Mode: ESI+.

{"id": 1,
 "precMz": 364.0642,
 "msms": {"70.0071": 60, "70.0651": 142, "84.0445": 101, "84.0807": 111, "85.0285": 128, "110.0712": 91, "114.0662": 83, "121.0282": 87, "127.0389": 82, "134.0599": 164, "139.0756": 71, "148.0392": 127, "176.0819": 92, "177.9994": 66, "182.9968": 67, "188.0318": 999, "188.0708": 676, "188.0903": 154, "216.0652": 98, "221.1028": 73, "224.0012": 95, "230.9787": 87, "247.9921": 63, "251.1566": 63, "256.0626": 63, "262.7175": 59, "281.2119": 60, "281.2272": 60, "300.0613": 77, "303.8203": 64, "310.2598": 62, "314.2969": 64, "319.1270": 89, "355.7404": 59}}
Losses from the precursor: C6H8O6 to 188.0318. By mass alone: 148.0392 C8H6NO2+, 139.0756 C8H11O2+, 134.0599 C8H8NO+, 127.0389 C6H7O3+, 121.0282 C7H5O2+, 114.0662 C4H8N3O+, 110.0712 C5H8N3+, 85.0285 C4H5O2+, 84.0807 C5H10N+, 84.0445 C4H6NO+, 70.0651 C4H8N+. Collision energy 40.

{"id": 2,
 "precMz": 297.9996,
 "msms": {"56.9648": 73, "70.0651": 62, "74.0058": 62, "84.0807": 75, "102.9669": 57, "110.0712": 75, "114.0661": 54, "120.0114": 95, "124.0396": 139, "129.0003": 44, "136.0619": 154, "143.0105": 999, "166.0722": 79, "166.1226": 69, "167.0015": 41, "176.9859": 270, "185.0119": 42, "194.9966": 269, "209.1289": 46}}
By mass alone: 84.0807 C5H10N+, 70.0651 C4H8N+. Ranked ion formulas (unconfirmed): C9H9NNaO7S+ (62% of fragment height); C6H13KNO8S+ (70% of fragment height). Collision energy 40.

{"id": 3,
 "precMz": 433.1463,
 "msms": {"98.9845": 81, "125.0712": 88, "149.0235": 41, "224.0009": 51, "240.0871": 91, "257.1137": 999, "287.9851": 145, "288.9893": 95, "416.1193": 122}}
Losses from the precursor: NH3 to 416.1193, C6H8O6 to 257.1137. Ranked ion formulas (unconfirmed): C17H25N2O11+ (64% of fragment height); C18H29N2O6S2+ (69% of fragment height). Under C17H25N2O11+: peaks explained: 416.1193 C17H22NO11+, 257.1137 C11H17N2O5+, 240.0871 C11H14NO5+, 149.0235 C8H5O3+, 125.0712 C6H9N2O+. Collision energy 30.

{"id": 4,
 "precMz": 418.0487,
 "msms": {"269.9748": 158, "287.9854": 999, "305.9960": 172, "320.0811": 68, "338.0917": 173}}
Losses from the precursor: SO3 to 338.0917. Collision energy 30.

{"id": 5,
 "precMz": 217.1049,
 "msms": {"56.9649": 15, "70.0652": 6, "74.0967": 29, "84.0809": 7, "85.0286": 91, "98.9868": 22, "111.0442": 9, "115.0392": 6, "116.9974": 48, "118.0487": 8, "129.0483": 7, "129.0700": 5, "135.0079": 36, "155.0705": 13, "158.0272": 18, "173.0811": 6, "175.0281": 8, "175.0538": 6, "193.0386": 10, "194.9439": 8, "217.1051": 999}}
By mass alone: 173.0811 C8H13O4+, 129.0700 C10H9+, 84.0809 C5H10N+, 74.0967 C4H12N+, 70.0652 C4H8N+. Collision energy 25.

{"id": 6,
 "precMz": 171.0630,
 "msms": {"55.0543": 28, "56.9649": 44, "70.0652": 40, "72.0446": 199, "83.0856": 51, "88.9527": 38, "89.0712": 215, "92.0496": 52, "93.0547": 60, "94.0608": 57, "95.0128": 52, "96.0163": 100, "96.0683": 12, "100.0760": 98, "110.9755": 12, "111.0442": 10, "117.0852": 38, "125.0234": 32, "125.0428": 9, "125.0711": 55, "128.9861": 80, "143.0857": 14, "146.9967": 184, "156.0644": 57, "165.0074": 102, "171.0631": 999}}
By mass alone: 125.0711 C6H9N2O+, 125.0234 C6H5O3+, 95.0128 C5H3O2+, 93.0547 C3H9O3+, 92.0496 C6H6N+, 89.0712 C3H9N2O+, 55.0543 C4H7+. Collision energy 25.

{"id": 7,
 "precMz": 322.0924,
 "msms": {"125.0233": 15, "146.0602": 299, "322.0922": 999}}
[M+H]+ of C15H15NO7; a weak lead is 8-Hydroxyquinoline glucuronide, O=C(O)C1OC(Oc2cccc3cccnc23)C(O)C(O)C1O or something close to it. (p = 0.63). Collision energy 10.
Candidates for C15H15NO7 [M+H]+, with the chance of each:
- 8-Hydroxyquinoline glucuronide, O=C(O)C1OC(Oc2cccc3cccnc23)C(O)C(O)C1O (0.63)
- other (0.37)
Peak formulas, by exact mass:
- 125.0233 C6H5O3+
- 146.0602 C9H8NO+
- 322.0922 C15H16NO7+ (precursor)

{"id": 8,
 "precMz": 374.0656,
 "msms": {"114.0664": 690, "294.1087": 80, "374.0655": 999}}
Losses from the precursor: SO3 to 294.1087. Ranked ion formulas (unconfirmed): C13H16N3O8S+ (68% of fragment height). The first would be C13H15N3O8S as [M+H]+. Under C13H16N3O8S+: fragments: 294.1087 C13H16N3O5+, 114.0664 C4H8N3O+. Collision energy 15.

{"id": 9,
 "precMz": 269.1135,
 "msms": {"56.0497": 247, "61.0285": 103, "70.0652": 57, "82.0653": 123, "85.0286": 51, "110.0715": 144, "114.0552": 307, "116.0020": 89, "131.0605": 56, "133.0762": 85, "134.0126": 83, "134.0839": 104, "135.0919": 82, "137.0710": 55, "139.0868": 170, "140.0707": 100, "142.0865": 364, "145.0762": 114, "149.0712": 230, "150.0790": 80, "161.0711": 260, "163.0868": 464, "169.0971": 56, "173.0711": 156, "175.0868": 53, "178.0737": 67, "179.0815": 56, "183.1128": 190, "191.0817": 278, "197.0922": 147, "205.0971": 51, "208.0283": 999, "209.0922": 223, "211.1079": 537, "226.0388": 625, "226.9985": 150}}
Composition C12H17N2O5+; not identified further. (p = 0.99). Collision energy 40.
Peak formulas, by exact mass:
- 56.0497 C3H6N+
- 61.0285 C2H5O2+
- 70.0652 C4H8N+
- 82.0653 C5H8N+
- 85.0286 C4H5O2+
- 114.0552 C5H8NO2+
- 131.0605 C8H7N2+
- 133.0762 C8H9N2+
- 134.0839 C8H10N2+•
- 135.0919 C8H11N2+
- 137.0710 C7H9N2O+
- 139.0868 C7H11N2O+
- 140.0707 C7H10NO2+
- 142.0865 C7H12NO2+
- 145.0762 C9H9N2+
- 149.0712 C8H9N2O+
- 161.0711 C9H9N2O+
- 163.0868 C9H11N2O+
- 169.0971 C8H13N2O2+
- 173.0711 C10H9N2O+ (loss of C2H8O4)
- 175.0868 C10H11N2O+ (loss of C2H6O4)
- 179.0815 C9H11N2O2+ (loss of C3H6O3)
- 183.1128 C9H15N2O2+ (loss of C3H2O3)
- 191.0817 C10H11N2O2+ (loss of C2H6O3)
- 197.0922 C9H13N2O3+ (loss of C3H4O2)
- 205.0971 C11H13N2O2+ (loss of CH2O2 + H2O)
- 209.0922 C10H13N2O3+ (loss of C2H4O2)
- 211.1079 C10H15N2O3+ (loss of C2H2O2)

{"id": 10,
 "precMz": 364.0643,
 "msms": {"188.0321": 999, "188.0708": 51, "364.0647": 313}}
Losses from the precursor: C6H8O6 to 188.0321. Ranked ion formulas (unconfirmed): C14H15NNaO9+ (86% of fragment height). The first would be C14H15NO9 as [M+Na]+. Under C14H15NNaO9+: fragments: 188.0708 C11H10NO2+, 188.0321 C8H7NNaO3+. Collision energy 25.

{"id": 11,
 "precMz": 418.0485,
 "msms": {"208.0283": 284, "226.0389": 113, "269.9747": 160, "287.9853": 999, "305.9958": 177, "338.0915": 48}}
No annotation. Collision energy 40.

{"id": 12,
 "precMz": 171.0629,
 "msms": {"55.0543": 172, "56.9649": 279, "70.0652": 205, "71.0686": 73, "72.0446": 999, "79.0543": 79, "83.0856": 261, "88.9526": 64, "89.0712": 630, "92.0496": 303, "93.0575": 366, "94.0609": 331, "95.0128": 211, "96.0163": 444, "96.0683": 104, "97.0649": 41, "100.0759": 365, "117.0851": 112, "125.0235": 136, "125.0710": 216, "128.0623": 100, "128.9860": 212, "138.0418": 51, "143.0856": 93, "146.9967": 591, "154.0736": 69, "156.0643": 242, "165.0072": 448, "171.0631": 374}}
By mass alone: 125.0710 C6H9N2O+, 125.0235 C6H5O3+, 95.0128 C5H3O2+, 92.0496 C6H6N+, 89.0712 C3H9N2O+, 55.0543 C4H7+. Collision energy 30.

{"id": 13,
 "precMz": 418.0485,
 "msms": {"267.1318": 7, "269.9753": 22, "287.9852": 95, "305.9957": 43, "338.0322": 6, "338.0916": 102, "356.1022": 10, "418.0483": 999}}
Losses from the precursor: SO3 to 338.0916. Collision energy 15.

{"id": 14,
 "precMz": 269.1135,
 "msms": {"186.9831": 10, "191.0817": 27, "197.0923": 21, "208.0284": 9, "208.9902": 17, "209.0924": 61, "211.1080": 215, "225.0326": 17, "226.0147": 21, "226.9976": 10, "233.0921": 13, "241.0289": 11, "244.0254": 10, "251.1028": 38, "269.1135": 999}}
Ion C12H17N2O5+, likely [M+H]+ of C12H16N2O5; structure open. (p = 0.82). Collision energy 15.
Peak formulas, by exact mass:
- 191.0817 C10H11N2O2+ (loss of C2H6O3)
- 197.0923 C9H13N2O3+ (loss of C3H4O2)
- 209.0924 C10H13N2O3+ (loss of C2H4O2)
- 211.1080 C10H15N2O3+ (loss of C2H2O2)
- 233.0921 C12H13N2O3+ (loss of 2 H2O)
- 251.1028 C12H15N2O4+ (loss of H2O)
- 269.1135 C12H17N2O5+ (precursor)

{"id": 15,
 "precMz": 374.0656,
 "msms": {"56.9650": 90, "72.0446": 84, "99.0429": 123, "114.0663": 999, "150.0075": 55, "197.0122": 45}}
By mass alone: 114.0663 C4H8N3O+, 72.0446 C3H6NO+. Collision energy 80.

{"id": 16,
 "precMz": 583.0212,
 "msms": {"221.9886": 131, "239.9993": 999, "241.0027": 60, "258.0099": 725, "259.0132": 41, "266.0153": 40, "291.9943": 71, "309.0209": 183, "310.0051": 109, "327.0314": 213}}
Ranked ion formulas (unconfirmed): C14H21N2O19P2+ (98% of fragment height). Collision energy 50.

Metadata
Species named by the depositors: Homo sapiens
Study: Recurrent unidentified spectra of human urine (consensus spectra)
